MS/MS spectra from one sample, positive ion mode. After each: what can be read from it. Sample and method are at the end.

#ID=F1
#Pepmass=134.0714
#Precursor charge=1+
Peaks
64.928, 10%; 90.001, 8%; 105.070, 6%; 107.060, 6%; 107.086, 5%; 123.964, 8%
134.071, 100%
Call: The ion is C7H8N3+. This scan alone may not settle the call. Retention 483 s.

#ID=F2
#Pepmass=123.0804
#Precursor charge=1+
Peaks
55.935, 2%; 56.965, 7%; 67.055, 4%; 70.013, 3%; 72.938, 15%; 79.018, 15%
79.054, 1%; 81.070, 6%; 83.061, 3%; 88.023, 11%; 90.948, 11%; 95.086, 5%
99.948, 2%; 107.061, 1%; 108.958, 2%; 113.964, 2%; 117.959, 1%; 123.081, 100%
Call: Likely formula C8H10O ([M+H]+, ion C8H11O+). Retention 488 s.

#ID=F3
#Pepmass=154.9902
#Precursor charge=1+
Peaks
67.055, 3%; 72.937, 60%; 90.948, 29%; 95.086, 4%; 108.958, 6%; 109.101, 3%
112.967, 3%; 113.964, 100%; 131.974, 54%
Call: Likely inorganic or metal-containing ion. Retention 493 s.

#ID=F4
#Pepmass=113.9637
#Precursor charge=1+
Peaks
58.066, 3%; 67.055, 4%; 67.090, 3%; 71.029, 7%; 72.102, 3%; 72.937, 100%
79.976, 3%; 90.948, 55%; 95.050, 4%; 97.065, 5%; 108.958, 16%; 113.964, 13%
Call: Probably not a sample metabolite as such: iron adduct ion, FeC2H4NO+. Retention 495 s.

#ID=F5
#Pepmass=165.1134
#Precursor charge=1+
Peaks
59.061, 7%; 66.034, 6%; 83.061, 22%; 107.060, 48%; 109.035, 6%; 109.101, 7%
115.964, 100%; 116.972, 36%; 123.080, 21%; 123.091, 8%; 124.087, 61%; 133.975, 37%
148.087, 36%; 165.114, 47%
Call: Ion formula probably C8H13N4+. Retention 503 s.

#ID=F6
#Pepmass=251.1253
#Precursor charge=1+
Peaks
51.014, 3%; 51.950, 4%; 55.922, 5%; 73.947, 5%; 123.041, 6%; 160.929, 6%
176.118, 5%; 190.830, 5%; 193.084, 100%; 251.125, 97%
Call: Ion formula probably C12H20NaO4+. Retention 506 s.
Assigned peaks: 251.125 precursor; 193.084 C9H14NaO3+ loss of C3H6O; 123.041 C5H8NaO2+ loss of C7H12O2

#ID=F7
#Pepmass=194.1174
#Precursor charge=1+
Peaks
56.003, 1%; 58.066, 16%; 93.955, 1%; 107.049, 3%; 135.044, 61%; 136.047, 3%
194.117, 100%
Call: [M]+ of C11H16NO2; best candidate, uncertain: (4-carboxyphenyl)methyl-trimethylazanium, C[N+](C)(C)Cc1ccc(C(=O)O)cc1. Retention 506 s.
Structure candidates for C11H16NO2 [M]+, most likely first: (4-carboxyphenyl)methyl-trimethylazanium, C[N+](C)(C)Cc1ccc(C(=O)O)cc1 (0.58); (3-carboxyphenyl)methyl-trimethylazanium, C[N+](C)(C)Cc1cccc(C(=O)O)c1 (0.06); not listed (0.36)
Assigned peaks: 194.117 precursor; 135.044 C8H7O2+ loss of C3H9N; 107.049 C7H7O+ loss of C4H9NO; 58.066 C3H8N+ loss of C8H8O2

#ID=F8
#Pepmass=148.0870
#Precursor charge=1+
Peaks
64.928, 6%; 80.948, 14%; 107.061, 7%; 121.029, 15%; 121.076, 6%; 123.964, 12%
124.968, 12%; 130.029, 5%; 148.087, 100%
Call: Ion formula probably C8H10N3+. Retention 512 s.

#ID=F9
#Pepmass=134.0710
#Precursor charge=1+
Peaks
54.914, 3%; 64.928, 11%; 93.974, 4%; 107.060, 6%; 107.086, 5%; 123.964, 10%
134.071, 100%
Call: The ion is C7H8N3+. Retention 514 s.

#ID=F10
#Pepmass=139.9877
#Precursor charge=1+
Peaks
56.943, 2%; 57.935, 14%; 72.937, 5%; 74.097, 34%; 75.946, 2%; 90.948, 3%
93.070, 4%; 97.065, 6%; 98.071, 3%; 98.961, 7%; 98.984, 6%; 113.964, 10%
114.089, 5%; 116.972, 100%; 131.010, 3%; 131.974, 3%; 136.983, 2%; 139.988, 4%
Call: Likely inorganic or metal-containing ion. Retention 529 s.

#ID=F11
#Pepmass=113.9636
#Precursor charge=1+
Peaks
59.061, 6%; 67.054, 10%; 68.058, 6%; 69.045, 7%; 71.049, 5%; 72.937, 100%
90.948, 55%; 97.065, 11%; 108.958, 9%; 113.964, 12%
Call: Probably not a sample metabolite as such: iron adduct ion, FeC2H4NO+. Retention 529 s.

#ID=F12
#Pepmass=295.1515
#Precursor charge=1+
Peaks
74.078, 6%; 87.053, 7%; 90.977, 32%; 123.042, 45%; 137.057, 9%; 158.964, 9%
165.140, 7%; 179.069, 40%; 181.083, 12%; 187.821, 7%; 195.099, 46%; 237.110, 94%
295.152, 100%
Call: Likely formula C14H24O5 ([M+Na]+, ion C14H24NaO5+). Retention 533 s.
Structure candidates for C14H24O5 [M+Na]+, most likely first: CC(CC1COC(C)(C)O1)C1OC(C)(C)OC1C=O (0.10); CC=CC1OC(C)(C)OC1C(O)C1COC(C)(C)O1 (0.05); not listed (0.85)
Assigned peaks: 295.152 precursor; 237.110 C11H18NaO4+ loss of C3H6O; 195.099 C9H16NaO3+ loss of C5H8O2; 181.083 C8H14NaO3+ loss of C6H10O2; 179.069 C8H12NaO3+ loss of C6H12O2; 137.057 C6H10NaO2+ loss of C8H14O3; 123.042 C5H8NaO2+ loss of C9H16O3

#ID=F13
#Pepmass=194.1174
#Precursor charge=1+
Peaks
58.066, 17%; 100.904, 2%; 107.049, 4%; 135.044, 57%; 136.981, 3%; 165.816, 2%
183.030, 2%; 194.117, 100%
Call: [M]+ of C11H16NO2; best candidate, uncertain: (4-carboxyphenyl)methyl-trimethylazanium, C[N+](C)(C)Cc1ccc(C(=O)O)cc1. Retention 536 s.
Structure candidates for C11H16NO2 [M]+, most likely first: (4-carboxyphenyl)methyl-trimethylazanium, C[N+](C)(C)Cc1ccc(C(=O)O)cc1 (0.57); (3-carboxyphenyl)methyl-trimethylazanium, C[N+](C)(C)Cc1cccc(C(=O)O)c1 (0.06); not listed (0.37)
Assigned peaks: 194.117 precursor; 135.044 C8H7O2+ loss of C3H9N; 107.049 C7H7O+ loss of C4H9NO; 58.066 C3H8N+ loss of C8H8O2

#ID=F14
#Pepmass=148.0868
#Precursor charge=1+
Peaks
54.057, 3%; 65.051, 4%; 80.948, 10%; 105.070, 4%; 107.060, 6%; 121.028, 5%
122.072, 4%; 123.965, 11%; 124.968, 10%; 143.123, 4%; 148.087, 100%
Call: The ion is C8H10N3+. This scan alone may not settle the call. Retention 543 s.

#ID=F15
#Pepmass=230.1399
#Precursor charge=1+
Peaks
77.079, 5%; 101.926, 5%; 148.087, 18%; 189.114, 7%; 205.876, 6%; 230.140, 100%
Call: The ion is C12H16N5+. This scan alone may not settle the call. Retention 544 s.
Assigned peaks: 230.140 precursor; 189.114 C10H13N4+ loss of C2H3N; 148.087 C8H10N3+ loss of C4H6N2

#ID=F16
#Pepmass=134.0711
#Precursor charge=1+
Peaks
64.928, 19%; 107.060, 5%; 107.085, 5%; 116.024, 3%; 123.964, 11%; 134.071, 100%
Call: The ion is C7H8N3+. This scan alone may not settle the call. Retention 544 s.

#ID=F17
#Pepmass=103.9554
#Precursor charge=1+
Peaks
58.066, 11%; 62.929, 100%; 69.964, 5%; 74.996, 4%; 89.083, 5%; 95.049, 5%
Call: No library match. No formula scored well. Retention 548 s.

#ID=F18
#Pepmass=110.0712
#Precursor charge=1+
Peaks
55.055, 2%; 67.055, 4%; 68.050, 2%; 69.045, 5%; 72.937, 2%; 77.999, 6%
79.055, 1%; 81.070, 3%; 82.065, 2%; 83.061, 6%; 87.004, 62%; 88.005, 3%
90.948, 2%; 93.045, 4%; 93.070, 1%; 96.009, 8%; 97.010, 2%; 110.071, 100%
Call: Likely formula C5H7N3 ([M+H]+, ion C5H8N3+). Retention 550 s.

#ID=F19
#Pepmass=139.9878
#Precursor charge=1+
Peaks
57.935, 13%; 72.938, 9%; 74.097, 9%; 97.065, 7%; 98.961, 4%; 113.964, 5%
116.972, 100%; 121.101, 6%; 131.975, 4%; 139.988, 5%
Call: Likely inorganic or metal-containing ion. Retention 559 s.

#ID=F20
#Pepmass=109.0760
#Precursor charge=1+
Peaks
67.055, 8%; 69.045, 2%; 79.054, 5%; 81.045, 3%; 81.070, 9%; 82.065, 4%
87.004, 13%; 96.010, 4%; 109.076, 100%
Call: Likely formula C6H8N2 ([M+H]+, ion C6H9N2+). Retention 564 s.

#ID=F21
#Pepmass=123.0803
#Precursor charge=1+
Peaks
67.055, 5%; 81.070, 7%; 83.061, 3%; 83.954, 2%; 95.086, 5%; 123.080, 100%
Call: Likely formula C8H10O ([M+H]+, ion C8H11O+). Retention 581 s.
Assigned peaks: 123.080 precursor; 95.086 C7H11+ loss of CO; 81.070 C6H9+ loss of C2H2O; 67.055 C5H7+ loss of C3H4O

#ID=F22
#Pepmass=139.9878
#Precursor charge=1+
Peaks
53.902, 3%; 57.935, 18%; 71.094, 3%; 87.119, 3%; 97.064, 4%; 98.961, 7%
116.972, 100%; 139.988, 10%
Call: Likely inorganic or metal-containing ion. Retention 589 s.

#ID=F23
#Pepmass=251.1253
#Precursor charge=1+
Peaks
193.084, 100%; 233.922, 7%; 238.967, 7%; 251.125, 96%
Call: Ion formula probably C12H20NaO4+. Retention 628 s.
Assigned peaks: 251.125 precursor; 193.084 C9H14NaO3+ loss of C3H6O

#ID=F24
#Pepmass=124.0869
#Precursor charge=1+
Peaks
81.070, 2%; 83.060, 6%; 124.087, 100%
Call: The ion is C6H10N3+. This scan alone may not settle the call. Retention 642 s.
Assigned peaks: 124.087 precursor; 83.060 C4H7N2+ loss of C2H3N

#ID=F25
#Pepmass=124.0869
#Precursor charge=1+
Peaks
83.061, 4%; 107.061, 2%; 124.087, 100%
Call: The ion is C6H10N3+. This scan alone may not settle the call. Retention 672 s.
Assigned peaks: 124.087 precursor; 107.061 C6H7N2+ loss of NH3; 83.061 C4H7N2+ loss of C2H3N

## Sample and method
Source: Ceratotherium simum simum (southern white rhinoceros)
MS platform: Q Exactive
Run details: sex: female; method: C18 reverse phase, positive ESI, Q Exactive; health: healthy; extract: methanol-water (1:1); material: feces; latitude and longitude as deposited: 32.88 N, 117.23 W; setting: zoo
Project: SD Zoo - Rhino fecal samples 2019
